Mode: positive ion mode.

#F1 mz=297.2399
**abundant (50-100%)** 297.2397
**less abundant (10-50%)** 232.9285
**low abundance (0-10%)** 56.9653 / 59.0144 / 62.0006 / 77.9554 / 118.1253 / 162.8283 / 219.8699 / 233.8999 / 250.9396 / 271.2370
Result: Reads as inorganic or metal-containing ion. A better scan would help confirm this. Elutes at 7.0 min.

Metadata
Organism: Mus musculus
Instrument: Q Exactive
Preparation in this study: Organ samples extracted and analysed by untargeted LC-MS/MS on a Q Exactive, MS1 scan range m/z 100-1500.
This injection: sex: female
Title: ABX 3D Mouse Plates 22-28
